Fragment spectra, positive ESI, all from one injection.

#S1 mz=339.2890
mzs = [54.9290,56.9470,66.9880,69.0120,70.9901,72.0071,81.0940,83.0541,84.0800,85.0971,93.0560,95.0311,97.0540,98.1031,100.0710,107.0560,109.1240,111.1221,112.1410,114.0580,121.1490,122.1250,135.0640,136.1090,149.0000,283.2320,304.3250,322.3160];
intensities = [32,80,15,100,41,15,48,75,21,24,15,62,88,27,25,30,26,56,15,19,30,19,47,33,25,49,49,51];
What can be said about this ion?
No confident formula. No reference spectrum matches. Eluted at 2208 s.

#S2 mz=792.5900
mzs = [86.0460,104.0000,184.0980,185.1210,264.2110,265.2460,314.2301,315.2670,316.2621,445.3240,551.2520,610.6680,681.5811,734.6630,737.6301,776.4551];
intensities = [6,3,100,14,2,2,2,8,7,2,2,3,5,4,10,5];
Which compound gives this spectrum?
Best ion formula, uncertain: C46H83NO7P+. Eluted at 2209 s.

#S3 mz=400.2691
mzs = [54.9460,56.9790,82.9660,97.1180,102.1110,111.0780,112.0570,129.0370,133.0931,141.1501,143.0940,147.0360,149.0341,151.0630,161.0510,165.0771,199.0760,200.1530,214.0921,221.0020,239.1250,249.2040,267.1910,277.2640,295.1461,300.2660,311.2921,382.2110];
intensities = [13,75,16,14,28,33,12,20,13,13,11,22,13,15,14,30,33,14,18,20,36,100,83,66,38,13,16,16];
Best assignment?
Best ion formula, uncertain: C21H38NO6+. Much of the strong signal is not assigned to this ion. Eluted at 2208 s.

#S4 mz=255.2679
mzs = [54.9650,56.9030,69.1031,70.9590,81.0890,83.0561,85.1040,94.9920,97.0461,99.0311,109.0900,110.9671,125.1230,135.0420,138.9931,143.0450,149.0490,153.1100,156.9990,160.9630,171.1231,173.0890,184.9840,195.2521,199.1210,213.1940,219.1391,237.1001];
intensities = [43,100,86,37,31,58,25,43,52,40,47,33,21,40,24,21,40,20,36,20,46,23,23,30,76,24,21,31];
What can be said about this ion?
No confident formula. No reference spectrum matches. Eluted at 2209 s.

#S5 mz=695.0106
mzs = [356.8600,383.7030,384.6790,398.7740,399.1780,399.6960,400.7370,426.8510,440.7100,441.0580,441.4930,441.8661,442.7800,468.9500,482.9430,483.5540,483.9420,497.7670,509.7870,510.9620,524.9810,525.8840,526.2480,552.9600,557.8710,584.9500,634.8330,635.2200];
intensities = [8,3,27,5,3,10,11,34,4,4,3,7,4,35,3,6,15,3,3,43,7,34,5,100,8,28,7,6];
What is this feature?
Likely inorganic or metal-containing ion. (p = 0.65). Eluted at 2208 s.

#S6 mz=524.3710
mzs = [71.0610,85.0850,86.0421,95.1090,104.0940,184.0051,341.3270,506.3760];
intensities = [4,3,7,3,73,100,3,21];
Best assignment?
The ion is C26H55NO7P+. A better scan would help confirm this. Much of the strong signal is not assigned to this ion. Eluted at 2208 s.

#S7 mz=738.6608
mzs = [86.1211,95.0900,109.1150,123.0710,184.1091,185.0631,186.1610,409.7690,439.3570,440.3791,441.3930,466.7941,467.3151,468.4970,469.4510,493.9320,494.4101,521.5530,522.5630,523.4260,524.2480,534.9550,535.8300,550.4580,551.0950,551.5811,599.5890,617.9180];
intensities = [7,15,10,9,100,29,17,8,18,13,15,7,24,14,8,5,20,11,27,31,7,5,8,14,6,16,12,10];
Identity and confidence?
Best ion formula, uncertain: C45H88NO6+. Eluted at 2207 s.

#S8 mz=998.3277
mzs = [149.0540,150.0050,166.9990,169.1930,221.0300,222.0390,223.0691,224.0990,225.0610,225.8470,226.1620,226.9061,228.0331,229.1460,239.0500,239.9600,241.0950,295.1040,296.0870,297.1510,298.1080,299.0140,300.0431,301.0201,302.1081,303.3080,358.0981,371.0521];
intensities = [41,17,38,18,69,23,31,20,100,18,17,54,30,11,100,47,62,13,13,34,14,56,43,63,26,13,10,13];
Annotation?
Likely siloxane background ion. A better scan would help confirm this. (p = 0.93). Eluted at 2208 s.

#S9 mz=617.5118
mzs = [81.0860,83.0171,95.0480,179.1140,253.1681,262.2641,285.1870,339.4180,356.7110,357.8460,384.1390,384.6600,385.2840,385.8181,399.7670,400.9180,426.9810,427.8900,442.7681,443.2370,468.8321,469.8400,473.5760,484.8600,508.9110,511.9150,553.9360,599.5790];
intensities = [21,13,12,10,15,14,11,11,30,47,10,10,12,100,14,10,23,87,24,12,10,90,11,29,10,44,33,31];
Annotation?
Likely inorganic or metal-containing ion. (p = 0.65). Eluted at 2209 s.

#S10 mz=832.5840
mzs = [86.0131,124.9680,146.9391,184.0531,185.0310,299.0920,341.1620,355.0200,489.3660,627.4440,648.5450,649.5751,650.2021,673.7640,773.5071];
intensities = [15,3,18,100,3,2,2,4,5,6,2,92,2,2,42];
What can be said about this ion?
Best ion formula, uncertain: C46H84NNaO8P+. A better scan would help confirm this. (p = 0.80). Eluted at 2208 s.
Fragment ions: m/z 489.3660 C25H55NaO5P+ | m/z 649.5751 C41H77O5+ | m/z 773.5071 C43H75NaO8P+ (C3H9N lost)

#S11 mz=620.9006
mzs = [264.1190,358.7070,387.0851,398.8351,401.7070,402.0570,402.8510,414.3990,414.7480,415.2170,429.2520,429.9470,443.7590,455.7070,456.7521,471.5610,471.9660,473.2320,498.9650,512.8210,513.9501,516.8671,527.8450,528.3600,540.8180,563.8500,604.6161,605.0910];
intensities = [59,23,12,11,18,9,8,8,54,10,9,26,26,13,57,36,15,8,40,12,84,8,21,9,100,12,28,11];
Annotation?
Likely inorganic or metal-containing ion. (p = 0.65). Eluted at 2208 s.

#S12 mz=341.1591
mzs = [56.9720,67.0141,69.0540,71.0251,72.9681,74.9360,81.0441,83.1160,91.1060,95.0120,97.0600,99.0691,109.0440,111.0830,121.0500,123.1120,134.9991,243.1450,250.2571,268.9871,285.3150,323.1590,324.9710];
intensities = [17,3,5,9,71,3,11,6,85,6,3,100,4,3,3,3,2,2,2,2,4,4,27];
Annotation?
No confident formula. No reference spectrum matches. Eluted at 2209 s.

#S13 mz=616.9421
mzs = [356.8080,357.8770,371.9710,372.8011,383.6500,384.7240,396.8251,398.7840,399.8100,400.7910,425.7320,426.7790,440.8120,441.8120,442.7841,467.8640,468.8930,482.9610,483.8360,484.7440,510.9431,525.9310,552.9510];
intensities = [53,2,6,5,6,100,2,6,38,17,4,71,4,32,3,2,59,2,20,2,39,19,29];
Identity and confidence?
Likely inorganic or metal-containing ion. (p = 0.65). Eluted at 2208 s.

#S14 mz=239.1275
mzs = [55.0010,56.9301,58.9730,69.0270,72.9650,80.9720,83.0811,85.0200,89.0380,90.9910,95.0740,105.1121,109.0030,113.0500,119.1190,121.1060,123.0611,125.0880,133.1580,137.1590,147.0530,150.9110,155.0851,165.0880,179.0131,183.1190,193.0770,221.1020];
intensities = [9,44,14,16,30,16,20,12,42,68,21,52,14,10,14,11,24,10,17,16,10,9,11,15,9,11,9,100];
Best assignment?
No confident formula. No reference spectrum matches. Eluted at 2208 s.

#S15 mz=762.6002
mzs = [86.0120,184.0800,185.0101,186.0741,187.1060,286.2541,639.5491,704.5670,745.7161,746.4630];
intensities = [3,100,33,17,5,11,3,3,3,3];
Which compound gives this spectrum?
Best ion formula, uncertain: C42H85NO8P+. A better scan would help confirm this. Eluted at 2208 s.

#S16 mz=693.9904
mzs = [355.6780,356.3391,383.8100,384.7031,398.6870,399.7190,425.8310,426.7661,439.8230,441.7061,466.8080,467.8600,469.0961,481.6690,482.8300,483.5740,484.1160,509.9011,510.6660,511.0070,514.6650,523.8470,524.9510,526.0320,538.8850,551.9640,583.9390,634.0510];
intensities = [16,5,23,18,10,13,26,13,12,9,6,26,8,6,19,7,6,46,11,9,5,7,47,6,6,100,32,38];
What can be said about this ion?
Likely inorganic or metal-containing ion. (p = 0.65). Eluted at 2208 s.

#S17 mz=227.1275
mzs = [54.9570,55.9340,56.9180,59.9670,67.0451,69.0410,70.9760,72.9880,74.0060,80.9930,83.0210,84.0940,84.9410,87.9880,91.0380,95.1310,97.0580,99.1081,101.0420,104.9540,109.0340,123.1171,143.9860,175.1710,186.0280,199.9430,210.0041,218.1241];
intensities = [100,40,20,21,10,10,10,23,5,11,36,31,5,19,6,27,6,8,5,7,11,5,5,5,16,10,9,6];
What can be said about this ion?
The ion is C12H19O4+. A better scan would help confirm this. Much of the strong signal is not assigned to this ion. Eluted at 2208 s.

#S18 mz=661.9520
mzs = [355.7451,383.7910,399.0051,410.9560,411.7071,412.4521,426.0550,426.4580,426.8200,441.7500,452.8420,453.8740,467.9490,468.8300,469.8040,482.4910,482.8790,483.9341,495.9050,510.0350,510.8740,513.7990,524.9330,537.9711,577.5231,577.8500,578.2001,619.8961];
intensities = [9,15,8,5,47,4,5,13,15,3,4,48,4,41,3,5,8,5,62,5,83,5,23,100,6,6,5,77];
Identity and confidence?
Likely inorganic or metal-containing ion. (p = 0.65). Eluted at 2209 s.

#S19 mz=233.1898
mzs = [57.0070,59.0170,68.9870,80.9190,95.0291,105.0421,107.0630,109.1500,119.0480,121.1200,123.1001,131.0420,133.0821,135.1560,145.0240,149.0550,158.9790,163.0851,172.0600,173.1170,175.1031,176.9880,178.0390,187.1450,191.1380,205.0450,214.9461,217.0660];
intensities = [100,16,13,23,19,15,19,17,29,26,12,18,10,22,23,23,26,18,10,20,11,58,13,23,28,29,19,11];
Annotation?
No confident formula. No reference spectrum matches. Eluted at 2209 s.

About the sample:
Organism or sample type: Homo sapiens
Instrument: Orbitrap Eclipse
Method: MS/MS in quadrupole linear ion trap
Material: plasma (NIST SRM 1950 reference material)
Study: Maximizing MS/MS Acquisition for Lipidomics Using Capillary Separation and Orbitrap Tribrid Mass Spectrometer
